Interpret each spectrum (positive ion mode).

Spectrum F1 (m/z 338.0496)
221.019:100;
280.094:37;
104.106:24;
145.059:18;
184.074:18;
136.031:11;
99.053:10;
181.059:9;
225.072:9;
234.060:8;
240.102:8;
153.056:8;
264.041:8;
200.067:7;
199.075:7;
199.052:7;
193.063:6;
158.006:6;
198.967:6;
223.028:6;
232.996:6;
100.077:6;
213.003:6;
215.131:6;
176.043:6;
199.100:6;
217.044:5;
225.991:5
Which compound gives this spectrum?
Small ions: 145.059 C5H9N2O3+, 104.106 C5H14NO+, 100.077 C5H10NO+. No confident formula. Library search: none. Retention time: 18 s.

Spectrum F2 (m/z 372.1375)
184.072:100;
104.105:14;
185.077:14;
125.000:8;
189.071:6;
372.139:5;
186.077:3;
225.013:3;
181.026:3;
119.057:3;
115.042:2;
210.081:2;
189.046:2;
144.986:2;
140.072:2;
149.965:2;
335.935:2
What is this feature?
Ion formula probably C13H27NO9P+. Class: Glycerophospholipids. (p = 0.57). Retention time: 23 s.
Peak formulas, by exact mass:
- 372.139 C13H27NO9P+ precursor
- 125.000 C2H6O4P+
- 104.105 C5H14NO+

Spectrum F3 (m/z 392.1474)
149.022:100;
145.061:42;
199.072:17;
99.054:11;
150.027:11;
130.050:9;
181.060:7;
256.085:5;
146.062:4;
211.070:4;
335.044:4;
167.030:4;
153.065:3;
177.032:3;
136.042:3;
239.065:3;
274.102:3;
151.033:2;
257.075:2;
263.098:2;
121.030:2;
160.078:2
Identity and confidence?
Formula candidates: C15H26N3O7S+ (score 0.08, explains 97%). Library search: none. Retention time: 29 s.

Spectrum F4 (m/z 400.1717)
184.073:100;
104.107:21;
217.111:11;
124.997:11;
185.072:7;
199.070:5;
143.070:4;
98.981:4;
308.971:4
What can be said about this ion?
Ion formula probably C15H31NO9P+. Class: Glycerophospholipids. (p = 0.58). Retention time: 68 s.
Peak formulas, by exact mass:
- 143.070 C7H11O3+
- 104.107 C5H14NO+

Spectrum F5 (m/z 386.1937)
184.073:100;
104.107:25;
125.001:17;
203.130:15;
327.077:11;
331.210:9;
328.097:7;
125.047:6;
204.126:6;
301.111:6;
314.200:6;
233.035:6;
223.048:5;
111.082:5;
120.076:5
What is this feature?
A weak lead: LPC 7:0;O, C15H32NO8P, [M+H]+. (p = 0.73). Retention time: 76 s.
Peak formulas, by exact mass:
- 125.001 C2H6O4P+
- 104.107 C5H14NO+

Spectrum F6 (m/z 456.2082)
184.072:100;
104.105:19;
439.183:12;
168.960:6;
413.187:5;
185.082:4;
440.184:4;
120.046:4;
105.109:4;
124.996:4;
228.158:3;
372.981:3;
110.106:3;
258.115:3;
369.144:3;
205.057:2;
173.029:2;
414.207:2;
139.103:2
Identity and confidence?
Mass differences fit NH3 to 439.183. Small ions: 104.105 C5H14NO+. No confident formula. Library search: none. Retention time: 142 s.

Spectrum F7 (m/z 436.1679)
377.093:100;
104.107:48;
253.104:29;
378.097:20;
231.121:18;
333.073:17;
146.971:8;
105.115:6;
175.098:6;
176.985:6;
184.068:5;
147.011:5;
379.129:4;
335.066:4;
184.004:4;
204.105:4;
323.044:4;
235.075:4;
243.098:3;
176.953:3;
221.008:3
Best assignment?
A weak lead: LPC 8:1;O2, C16H32NO9P, [M+Na]+. (p = 0.80). Retention time: 148 s.
Peak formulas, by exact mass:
- 377.093 C13H23NaO9P+ (C3H9N lost)
- 333.073 C11H19NaO8P+
- 104.107 C5H14NO+

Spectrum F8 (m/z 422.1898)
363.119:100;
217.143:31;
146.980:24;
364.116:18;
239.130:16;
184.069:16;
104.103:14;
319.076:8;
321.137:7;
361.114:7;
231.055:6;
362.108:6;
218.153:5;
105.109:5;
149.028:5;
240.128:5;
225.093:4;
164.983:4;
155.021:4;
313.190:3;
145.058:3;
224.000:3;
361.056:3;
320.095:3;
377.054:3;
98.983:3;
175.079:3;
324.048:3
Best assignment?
A weak lead: LPC 8:0;O, C16H34NO8P, [M+Na]+. Another ion of the same compound would help confirm this. (p = 0.68). Retention time: 149 s.
Peak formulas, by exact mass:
- 364.116 C12H24NNaO8P+ (C4H10 lost)
- 363.119 C13H25NaO8P+ (C3H9N lost)
- 217.143 C11H21O4+

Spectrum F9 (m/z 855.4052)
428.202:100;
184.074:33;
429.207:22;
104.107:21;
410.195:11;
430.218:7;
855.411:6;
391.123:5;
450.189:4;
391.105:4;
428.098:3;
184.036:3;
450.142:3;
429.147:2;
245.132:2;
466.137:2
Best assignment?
Ion formula probably C34H69N2O18P2+. Another ion of the same compound would help confirm this. (p = 0.53). Retention time: 176 s.
Peak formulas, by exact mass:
- 104.107 C5H14NO+

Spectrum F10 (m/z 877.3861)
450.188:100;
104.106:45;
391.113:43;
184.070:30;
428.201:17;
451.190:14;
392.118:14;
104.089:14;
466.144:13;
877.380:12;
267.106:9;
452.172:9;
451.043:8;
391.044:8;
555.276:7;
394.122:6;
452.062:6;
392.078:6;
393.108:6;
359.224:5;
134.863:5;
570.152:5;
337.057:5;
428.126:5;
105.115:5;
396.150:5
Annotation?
Ion formula probably C34H68N2NaO18P2+. Another ion of the same compound would help confirm this. (p = 0.53). Retention time: 176 s.
Peak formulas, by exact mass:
- 877.380 C34H68N2NaO18P2+ precursor
- 104.106 C5H14NO+

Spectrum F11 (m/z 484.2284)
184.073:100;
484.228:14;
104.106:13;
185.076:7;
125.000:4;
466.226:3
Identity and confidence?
Likely formula C20H38NO10P ([M+H]+, ion C20H39NO10P+). Class: Glycerophospholipids. (p = 0.95). Retention time: 179 s.
Peak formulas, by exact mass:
- 484.228 C20H39NO10P+ precursor
- 104.106 C5H14NO+
Chance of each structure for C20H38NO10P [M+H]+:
- CCCCCC(=O)OCC(COP(=O)([O-])OCC[N+](C)(C)C)OC(=O)CCCCC(=O)O (in silico): 0.04
- CCCCCCC(=O)OCC(COP(=O)([O-])OCC[N+](C)(C)C)OC(=O)CCCC(=O)O (in silico): 0.04
- CCCCCC(=O)OC(COC(=O)CCCCC(=O)O)COP(=O)([O-])OCC[N+](C)(C)C (in silico): 0.03
- none of these: 0.89

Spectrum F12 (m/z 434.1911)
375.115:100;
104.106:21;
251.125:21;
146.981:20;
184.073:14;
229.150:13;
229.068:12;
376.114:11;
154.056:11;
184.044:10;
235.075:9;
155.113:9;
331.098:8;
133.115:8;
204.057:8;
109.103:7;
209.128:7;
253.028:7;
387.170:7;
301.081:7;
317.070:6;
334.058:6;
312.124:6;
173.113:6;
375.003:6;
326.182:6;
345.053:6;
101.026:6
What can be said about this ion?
Ion formula probably C17H34NNaO8P+. (p = 0.52). Retention time: 179 s.
Peak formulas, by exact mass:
- 376.114 C13H24NNaO8P+ (C4H10 lost)
- 375.115 C14H25NaO8P+ (C3H9N lost)
- 301.081 C11H19NaO6P+
- 146.981 C2H5NaO4P+
- 104.106 C5H14NO+
Chance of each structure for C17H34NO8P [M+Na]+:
- CCCCCC(=O)OC(COC(=O)CC)COP(=O)([O-])OCC[N+](C)(C)C: 0.15
- CCCCCC(=O)OCC(COP(=O)([O-])OCC[N+](C)(C)C)OC(=O)CC: 0.05
- none of these: 0.80

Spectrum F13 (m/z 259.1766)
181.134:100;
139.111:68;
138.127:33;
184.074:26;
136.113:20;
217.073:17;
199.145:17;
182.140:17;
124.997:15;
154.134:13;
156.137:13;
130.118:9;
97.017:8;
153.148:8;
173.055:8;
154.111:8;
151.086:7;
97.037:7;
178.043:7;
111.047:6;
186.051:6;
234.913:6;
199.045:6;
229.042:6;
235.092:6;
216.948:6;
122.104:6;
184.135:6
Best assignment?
Small ions: 136.113 C9H14N+. Formula candidates: C11H23N4O3+ (score 0.21, explains 69%). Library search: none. Retention time: 181 s.

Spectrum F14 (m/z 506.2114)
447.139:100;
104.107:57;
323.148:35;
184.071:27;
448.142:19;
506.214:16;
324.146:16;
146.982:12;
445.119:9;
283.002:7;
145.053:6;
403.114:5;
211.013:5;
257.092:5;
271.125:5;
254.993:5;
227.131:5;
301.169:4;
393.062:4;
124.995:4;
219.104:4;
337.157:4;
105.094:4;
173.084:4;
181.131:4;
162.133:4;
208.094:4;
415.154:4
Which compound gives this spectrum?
A weak lead: PC 12:1;O2, C20H38NO10P, [M+Na]+. (p = 0.61). Retention time: 182 s.
Peak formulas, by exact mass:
- 506.214 C20H38NNaO10P+ precursor
- 447.139 C17H29NaO10P+ (C3H9N lost)
- 403.114 C15H25NaO9P+
- 146.982 C2H5NaO4P+
- 104.107 C5H14NO+

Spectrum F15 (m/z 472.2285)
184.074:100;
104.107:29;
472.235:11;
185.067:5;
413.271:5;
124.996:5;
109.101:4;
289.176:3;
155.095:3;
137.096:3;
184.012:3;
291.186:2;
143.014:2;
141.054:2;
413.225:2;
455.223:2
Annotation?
Small ions: 104.107 C5H14NO+. Formula candidates: C24H35NNaO7+ (score 0.10, explains 89%). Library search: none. Retention time: 188 s.

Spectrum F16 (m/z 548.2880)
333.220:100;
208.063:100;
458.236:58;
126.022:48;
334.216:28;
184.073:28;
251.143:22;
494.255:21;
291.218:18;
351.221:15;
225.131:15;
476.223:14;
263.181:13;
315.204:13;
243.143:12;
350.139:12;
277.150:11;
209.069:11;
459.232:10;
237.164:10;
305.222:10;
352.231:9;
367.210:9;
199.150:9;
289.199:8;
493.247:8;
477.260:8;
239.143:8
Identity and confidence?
Ion formula probably C26H46NO9S+. Another ion of the same compound would help confirm this. (p = 0.66). Retention time: 207 s.
Peak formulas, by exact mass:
- 494.255 C26H40NO6S+ (3 H2O lost)
- 493.247 C23H41O9S+ (C3H5N lost)
- 351.221 C17H35O5S+
- 333.220 C24H29O+
- 305.222 C23H29+
- 251.143 C18H19O+
- 243.143 C13H23O2S+
- 239.143 C17H19O+
- 208.063 C7H14NO4S+
- 126.022 C2H8NO3S+

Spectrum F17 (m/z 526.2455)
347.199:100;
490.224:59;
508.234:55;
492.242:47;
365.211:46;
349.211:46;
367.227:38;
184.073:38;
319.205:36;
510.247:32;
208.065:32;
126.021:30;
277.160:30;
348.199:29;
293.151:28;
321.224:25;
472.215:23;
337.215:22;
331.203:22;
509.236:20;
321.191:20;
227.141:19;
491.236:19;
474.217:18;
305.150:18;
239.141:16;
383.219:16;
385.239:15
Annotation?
Mass differences fit H2O to 508.234, 2 H2O to 490.224, 3 H2O to 472.215. Formula candidates: C24H41NNaO8S+ (score 0.25, explains 100%); C22H41NO11P+ (score 0.13, explains 100%). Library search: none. Retention time: 209 s.

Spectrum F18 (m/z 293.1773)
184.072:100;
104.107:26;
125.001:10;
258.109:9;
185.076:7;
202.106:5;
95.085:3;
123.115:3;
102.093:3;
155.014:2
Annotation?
Small ions: 104.107 C5H14NO+. Formula candidates: C18H21N4+ (score 0.09, explains 52%). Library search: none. Retention time: 216 s.

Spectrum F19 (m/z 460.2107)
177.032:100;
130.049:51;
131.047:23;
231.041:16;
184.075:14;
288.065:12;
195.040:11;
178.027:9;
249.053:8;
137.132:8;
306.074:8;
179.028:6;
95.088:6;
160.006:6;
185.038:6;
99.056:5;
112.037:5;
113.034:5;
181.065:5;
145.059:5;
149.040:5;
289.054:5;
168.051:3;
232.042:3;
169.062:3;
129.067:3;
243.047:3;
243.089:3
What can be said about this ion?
Small ions: 145.059 C5H9N2O3+, 99.056 C4H7N2O+. No confident formula. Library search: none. Retention time: 217 s.

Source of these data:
Source given for the study: animalia
Mass spectrometer: maXis
Preparation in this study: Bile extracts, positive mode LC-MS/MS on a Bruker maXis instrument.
Method: positive mode LC-MS/MS, maXis
Material: bile
Data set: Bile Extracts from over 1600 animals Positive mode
